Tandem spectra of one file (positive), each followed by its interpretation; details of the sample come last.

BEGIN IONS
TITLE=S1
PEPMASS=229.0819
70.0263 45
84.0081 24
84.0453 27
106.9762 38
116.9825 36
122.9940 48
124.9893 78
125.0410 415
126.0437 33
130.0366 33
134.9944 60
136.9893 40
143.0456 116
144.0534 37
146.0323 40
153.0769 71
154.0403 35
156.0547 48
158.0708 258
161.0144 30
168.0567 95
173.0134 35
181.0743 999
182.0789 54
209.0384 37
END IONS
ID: By mass alone: 158.0708 C9H8N3+, 153.0769 C6H9N4O+, 143.0456 C5H7N2O3+. RT 2.3 min.

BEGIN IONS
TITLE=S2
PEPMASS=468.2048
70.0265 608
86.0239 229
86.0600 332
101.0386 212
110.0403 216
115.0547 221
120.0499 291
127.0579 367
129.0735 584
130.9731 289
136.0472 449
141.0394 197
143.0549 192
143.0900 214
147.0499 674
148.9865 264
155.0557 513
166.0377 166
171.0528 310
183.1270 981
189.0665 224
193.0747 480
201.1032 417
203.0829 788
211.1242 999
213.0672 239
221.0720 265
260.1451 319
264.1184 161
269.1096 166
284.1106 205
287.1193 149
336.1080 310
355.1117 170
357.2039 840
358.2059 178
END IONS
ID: By mass alone: 115.0547 C9H7+, 101.0386 C8H5+, 86.0600 C4H8NO+, 86.0239 C3H4NO2+. RT 2.4 min.

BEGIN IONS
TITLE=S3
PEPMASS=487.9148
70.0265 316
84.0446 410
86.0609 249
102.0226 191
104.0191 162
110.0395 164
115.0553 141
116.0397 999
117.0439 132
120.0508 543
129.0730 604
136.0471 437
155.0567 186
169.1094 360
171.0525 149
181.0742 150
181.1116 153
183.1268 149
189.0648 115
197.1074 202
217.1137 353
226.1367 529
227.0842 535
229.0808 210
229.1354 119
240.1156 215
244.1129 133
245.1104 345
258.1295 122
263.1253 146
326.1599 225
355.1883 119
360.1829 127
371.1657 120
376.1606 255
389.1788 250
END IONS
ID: By mass alone: 84.0446 C4H6NO+. Often a marker: 84.0446 (glutamate or glutamine fragment); isomers are possible. RT 3.0 min.

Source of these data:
Source: Staphylococcus sp.
MS platform: impact HD
Sample: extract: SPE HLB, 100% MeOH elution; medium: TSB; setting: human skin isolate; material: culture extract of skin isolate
Study: Human Skin Microbiome Isolates
